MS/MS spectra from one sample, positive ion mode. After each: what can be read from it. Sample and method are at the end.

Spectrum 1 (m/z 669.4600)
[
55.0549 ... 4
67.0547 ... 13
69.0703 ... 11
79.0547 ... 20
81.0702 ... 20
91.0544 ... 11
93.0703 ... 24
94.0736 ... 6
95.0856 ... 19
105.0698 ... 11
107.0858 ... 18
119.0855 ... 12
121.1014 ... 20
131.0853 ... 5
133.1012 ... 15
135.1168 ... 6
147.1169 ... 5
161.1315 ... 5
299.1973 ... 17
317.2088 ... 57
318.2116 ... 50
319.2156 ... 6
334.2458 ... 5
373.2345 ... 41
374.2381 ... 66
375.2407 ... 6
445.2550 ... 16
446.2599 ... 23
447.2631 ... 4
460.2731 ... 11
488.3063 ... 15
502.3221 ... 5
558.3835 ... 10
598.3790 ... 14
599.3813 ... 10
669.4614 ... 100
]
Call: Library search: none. No formula scored well. Low-mass fragments fit 147.1169 C11H15+, 131.0853 C10H11+, 119.0855 C9H11+, 107.0858 C8H11+, 105.0698 C8H9+, 95.0856 C7H11+, 93.0703 C7H9+, 91.0544 C7H7+, 81.0702 C6H9+, 79.0547 C6H7+, 69.0703 C5H9+, 67.0547 C5H7+. Eluted at 7.4 min.

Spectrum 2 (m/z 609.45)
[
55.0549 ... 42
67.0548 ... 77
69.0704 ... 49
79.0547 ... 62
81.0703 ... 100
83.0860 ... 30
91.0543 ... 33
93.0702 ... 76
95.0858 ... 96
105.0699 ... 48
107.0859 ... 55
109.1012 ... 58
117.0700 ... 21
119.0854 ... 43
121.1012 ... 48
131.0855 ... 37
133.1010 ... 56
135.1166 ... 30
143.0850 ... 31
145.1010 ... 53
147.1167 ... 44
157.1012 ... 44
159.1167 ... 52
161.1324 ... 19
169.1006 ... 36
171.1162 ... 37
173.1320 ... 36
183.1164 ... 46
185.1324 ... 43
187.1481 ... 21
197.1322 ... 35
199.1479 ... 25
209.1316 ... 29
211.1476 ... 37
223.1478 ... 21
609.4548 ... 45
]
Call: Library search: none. No formula scored well. Low-mass fragments fit 161.1324 C12H17+, 159.1167 C12H15+, 157.1012 C12H13+, 147.1167 C11H15+, 145.1010 C11H13+, 131.0855 C10H11+, 119.0854 C9H11+, 117.0700 C9H9+, 109.1012 C8H13+, 107.0859 C8H11+, 105.0699 C8H9+, 95.0858 C7H11+, 93.0702 C7H9+, 91.0543 C7H7+, 83.0860 C6H11+, 81.0703 C6H9+, 79.0547 C6H7+. Eluted at 7.5 min.

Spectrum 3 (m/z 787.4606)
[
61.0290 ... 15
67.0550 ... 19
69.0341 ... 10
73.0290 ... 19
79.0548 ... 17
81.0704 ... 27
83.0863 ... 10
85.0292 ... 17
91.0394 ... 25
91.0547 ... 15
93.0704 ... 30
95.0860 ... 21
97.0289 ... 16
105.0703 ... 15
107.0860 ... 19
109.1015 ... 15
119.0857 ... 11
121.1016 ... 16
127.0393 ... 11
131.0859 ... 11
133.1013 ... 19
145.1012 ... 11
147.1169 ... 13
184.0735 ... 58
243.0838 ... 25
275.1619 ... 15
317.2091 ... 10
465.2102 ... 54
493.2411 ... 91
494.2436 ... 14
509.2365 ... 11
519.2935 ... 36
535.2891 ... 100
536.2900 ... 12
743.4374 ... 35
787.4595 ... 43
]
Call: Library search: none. No formula scored well. Low-mass fragments fit 147.1169 C11H15+, 145.1012 C11H13+, 131.0859 C10H11+, 127.0393 C6H7O3+, 119.0857 C9H11+, 109.1015 C8H13+, 107.0860 C8H11+, 105.0703 C8H9+, 97.0289 C5H5O2+, 95.0860 C7H11+, 93.0704 C7H9+, 91.0547 C7H7+, 91.0394 C3H7O3+, 81.0704 C6H9+. Eluted at 7.9 min.

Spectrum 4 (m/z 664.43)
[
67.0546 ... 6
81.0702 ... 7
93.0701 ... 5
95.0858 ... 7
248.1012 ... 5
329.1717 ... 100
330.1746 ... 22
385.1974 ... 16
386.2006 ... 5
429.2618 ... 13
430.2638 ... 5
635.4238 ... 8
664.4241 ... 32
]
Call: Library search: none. No formula scored well. Low-mass fragments fit 95.0858 C7H11+, 81.0702 C6H9+, 67.0546 C5H7+. Eluted at 8.0 min.

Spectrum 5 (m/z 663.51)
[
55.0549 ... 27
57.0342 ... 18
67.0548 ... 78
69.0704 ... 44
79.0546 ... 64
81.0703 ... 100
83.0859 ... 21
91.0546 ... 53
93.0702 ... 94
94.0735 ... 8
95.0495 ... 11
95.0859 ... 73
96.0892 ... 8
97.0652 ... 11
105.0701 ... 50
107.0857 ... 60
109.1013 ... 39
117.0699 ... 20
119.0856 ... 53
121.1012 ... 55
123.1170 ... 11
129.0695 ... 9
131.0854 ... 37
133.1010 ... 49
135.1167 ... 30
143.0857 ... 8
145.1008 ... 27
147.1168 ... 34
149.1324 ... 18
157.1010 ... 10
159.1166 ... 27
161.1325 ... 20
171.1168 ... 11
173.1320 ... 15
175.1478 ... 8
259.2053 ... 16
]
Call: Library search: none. No formula scored well. Low-mass fragments fit 171.1168 C13H15+, 161.1325 C12H17+, 159.1166 C12H15+, 157.1010 C12H13+, 149.1324 C11H17+, 147.1168 C11H15+, 145.1008 C11H13+, 143.0857 C11H11+, 131.0854 C10H11+, 129.0695 C10H9+, 123.1170 C9H15+, 119.0856 C9H11+, 117.0699 C9H9+, 109.1013 C8H13+, 107.0857 C8H11+, 105.0701 C8H9+, 97.0652 C6H9O+, 95.0859 C7H11+, 95.0495 C6H7O+, 93.0702 C7H9+, 91.0546 C7H7+, 83.0859 C6H11+, 81.0703 C6H9+, 79.0546 C6H7+. Eluted at 8.3 min.

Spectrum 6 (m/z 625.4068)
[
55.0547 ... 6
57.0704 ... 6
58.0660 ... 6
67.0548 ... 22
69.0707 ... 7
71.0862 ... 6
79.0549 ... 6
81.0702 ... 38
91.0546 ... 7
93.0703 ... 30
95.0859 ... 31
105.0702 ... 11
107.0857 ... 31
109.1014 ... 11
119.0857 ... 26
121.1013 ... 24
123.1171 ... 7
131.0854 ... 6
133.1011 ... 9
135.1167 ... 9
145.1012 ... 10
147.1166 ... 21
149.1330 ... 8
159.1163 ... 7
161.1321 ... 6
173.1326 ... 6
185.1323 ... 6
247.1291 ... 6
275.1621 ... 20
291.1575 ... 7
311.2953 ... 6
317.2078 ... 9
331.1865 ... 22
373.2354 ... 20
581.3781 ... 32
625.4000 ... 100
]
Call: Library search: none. No formula scored well. Low-mass fragments fit 173.1326 C13H17+, 149.1330 C11H17+, 147.1166 C11H15+, 145.1012 C11H13+, 131.0854 C10H11+, 123.1171 C9H15+, 119.0857 C9H11+, 109.1014 C8H13+, 107.0857 C8H11+, 105.0702 C8H9+, 95.0859 C7H11+, 93.0703 C7H9+, 91.0546 C7H7+, 81.0702 C6H9+, 55.0547 C4H7+. Eluted at 8.4 min.

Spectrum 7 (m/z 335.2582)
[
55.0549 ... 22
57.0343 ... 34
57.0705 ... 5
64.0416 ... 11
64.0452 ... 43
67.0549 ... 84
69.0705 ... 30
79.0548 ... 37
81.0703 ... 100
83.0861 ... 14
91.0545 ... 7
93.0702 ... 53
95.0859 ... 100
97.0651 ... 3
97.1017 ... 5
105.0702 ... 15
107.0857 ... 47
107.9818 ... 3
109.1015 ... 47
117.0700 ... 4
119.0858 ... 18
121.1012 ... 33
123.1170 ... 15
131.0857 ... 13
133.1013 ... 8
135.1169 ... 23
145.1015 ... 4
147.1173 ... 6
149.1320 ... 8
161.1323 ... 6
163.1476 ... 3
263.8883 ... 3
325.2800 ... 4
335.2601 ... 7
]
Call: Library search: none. No formula scored well. Low-mass fragments fit 161.1323 C12H17+, 147.1173 C11H15+, 131.0857 C10H11+, 123.1170 C9H15+, 119.0858 C9H11+, 109.1015 C8H13+, 107.0857 C8H11+, 105.0702 C8H9+, 97.1017 C7H13+, 95.0859 C7H11+, 93.0702 C7H9+, 91.0545 C7H7+, 81.0703 C6H9+, 79.0548 C6H7+. Eluted at 8.8 min.

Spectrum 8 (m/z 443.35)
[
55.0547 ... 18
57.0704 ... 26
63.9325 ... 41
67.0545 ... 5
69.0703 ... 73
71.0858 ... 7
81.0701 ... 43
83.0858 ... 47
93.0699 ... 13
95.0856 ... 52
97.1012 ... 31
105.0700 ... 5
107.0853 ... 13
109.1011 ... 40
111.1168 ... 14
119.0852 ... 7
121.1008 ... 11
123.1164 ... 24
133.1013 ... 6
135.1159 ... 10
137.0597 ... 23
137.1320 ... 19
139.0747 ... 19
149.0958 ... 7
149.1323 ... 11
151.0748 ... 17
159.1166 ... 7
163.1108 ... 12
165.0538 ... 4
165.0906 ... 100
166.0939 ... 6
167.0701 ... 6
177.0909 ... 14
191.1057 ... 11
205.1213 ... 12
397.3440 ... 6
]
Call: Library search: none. No formula scored well. Low-mass fragments fit 159.1166 C12H15+, 149.1323 C11H17+, 149.0958 C10H13O+, 137.0597 C8H9O2+, 119.0852 C9H11+, 111.1168 C8H15+, 109.1011 C8H13+, 107.0853 C8H11+, 97.1012 C7H13+, 95.0856 C7H11+, 93.0699 C7H9+, 83.0858 C6H11+, 81.0701 C6H9+, 71.0858 C5H11+, 69.0703 C5H9+, 67.0545 C5H7+, 55.0547 C4H7+. Eluted at 9.1 min.

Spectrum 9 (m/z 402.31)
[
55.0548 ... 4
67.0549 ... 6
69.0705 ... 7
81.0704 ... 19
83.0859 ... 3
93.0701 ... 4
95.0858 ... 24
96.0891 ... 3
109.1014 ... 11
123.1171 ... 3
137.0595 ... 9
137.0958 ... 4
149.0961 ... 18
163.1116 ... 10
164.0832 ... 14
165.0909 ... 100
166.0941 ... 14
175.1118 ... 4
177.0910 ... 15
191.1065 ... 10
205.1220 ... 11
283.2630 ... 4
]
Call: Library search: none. No formula scored well. Low-mass fragments fit 163.1116 C11H15O+, 149.0961 C10H13O+, 109.1014 C8H13+, 95.0858 C7H11+, 81.0704 C6H9+. Eluted at 9.1 min.

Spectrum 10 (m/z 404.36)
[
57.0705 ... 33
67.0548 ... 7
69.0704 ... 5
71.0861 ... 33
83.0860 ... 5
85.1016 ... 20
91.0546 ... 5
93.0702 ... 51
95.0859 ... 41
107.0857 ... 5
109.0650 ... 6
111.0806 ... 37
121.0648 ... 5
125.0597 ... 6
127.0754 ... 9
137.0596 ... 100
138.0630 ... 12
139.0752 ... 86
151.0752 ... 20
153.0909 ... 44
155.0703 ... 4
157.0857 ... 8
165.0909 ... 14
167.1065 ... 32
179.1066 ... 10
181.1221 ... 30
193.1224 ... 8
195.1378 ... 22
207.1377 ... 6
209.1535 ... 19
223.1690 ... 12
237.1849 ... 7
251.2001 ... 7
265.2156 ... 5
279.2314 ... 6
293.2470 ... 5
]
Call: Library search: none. No formula scored well. Low-mass fragments fit 157.0857 C8H13O3+, 127.0754 C7H11O2+, 125.0597 C7H9O2+, 111.0806 C7H11O+, 109.0650 C7H9O+, 107.0857 C8H11+, 95.0859 C7H11+, 93.0702 C7H9+, 85.1016 C6H13+. Eluted at 9.2 min.

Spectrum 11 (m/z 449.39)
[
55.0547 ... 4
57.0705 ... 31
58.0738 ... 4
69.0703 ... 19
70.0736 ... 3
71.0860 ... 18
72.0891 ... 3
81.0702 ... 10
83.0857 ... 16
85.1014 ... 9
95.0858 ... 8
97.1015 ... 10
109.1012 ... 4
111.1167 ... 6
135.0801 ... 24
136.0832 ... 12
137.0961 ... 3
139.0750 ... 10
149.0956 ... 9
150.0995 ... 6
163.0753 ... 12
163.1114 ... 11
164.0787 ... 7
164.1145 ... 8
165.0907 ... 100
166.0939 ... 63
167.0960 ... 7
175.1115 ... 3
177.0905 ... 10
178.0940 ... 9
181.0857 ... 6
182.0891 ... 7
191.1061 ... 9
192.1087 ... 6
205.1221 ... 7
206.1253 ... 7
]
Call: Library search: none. No formula scored well. Low-mass fragments fit 163.1114 C11H15O+, 135.0801 C9H11O+, 111.1167 C8H15+, 97.1015 C7H13+, 95.0858 C7H11+, 85.1014 C6H13+, 83.0857 C6H11+, 81.0702 C6H9+, 71.0860 C5H11+, 69.0703 C5H9+. Eluted at 9.6 min.

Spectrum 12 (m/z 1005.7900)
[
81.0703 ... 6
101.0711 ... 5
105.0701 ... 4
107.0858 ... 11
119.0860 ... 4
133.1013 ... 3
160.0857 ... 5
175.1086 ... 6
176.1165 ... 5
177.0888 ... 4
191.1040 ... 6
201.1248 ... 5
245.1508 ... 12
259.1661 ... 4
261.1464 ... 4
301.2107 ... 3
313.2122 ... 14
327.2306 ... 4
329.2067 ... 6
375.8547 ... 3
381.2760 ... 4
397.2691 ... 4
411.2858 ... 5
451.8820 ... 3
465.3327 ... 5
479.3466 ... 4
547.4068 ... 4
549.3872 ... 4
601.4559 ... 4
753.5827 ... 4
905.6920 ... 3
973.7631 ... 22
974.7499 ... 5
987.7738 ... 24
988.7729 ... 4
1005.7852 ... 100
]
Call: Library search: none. No formula scored well. Low-mass fragments fit 119.0860 C9H11+, 107.0858 C8H11+, 105.0701 C8H9+, 101.0711 C4H9N2O+, 81.0703 C6H9+. Eluted at 10.3 min.

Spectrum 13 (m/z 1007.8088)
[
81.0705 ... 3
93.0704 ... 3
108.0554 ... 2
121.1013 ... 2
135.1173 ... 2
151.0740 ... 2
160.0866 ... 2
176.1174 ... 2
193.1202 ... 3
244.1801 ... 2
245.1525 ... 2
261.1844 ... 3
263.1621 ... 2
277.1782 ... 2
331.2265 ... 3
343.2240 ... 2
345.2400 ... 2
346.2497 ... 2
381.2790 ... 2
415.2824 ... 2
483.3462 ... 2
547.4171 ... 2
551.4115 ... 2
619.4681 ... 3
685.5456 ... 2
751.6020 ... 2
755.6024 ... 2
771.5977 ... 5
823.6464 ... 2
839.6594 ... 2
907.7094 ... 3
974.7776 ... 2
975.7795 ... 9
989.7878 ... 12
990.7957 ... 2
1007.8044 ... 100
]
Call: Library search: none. No formula scored well. Low-mass fragments fit 160.0866 C9H10N3+, 108.0554 C5H6N3+, 93.0704 C7H9+. Eluted at 10.3 min.

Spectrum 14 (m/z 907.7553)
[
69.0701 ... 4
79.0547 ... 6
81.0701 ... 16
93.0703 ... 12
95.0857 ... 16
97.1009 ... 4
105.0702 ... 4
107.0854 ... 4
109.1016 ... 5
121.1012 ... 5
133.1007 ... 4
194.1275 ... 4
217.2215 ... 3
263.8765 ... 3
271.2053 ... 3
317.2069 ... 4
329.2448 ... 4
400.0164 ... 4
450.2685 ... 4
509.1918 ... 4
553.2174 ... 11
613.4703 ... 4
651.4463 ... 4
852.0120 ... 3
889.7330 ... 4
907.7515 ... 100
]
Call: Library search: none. No formula scored well. Low-mass fragments fit 109.1016 C8H13+, 107.0854 C8H11+, 105.0702 C8H9+, 97.1009 C7H13+, 95.0857 C7H11+, 93.0703 C7H9+, 81.0701 C6H9+, 79.0547 C6H7+, 69.0701 C5H9+. Eluted at 10.5 min.

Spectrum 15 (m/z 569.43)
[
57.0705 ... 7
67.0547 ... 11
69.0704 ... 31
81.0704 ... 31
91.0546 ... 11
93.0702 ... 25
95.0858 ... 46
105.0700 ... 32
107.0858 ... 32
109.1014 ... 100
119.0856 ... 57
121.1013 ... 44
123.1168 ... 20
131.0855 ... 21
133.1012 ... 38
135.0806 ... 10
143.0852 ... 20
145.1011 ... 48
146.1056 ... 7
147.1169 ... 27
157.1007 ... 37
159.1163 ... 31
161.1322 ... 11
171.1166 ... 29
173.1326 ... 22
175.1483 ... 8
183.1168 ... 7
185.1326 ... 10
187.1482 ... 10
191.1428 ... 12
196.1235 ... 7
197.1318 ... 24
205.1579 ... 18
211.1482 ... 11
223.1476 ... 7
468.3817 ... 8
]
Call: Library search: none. No formula scored well. Low-mass fragments fit 173.1326 C13H17+, 171.1166 C13H15+, 161.1322 C12H17+, 147.1169 C11H15+, 145.1011 C11H13+, 143.0852 C11H11+, 135.0806 C9H11O+, 131.0855 C10H11+, 123.1168 C9H15+, 119.0856 C9H11+, 109.1014 C8H13+, 107.0858 C8H11+, 105.0700 C8H9+, 95.0858 C7H11+, 93.0702 C7H9+, 91.0546 C7H7+, 81.0704 C6H9+, 69.0704 C5H9+, 67.0547 C5H7+. Eluted at 10.6 min.

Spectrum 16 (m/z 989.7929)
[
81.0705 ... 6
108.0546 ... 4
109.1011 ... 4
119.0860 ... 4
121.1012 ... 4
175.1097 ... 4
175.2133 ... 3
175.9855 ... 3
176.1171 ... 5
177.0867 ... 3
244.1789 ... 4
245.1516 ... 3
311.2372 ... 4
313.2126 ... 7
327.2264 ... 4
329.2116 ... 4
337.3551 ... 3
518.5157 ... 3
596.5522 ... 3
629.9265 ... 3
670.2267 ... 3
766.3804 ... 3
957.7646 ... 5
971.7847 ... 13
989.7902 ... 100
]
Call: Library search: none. No formula scored well. Low-mass fragments fit 119.0860 C9H11+, 109.1011 C8H13+. Eluted at 10.6 min.

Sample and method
Species: Euphorbiaceae
Acquired on: Q-Exactive Plus
Study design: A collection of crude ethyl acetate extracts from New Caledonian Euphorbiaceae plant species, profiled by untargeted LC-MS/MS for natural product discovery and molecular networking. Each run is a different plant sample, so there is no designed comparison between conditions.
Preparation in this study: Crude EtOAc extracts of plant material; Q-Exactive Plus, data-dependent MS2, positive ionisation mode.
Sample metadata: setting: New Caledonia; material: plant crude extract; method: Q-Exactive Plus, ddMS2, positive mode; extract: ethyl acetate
Data set: New Caledonian Euphorbiaceae part1
MassIVE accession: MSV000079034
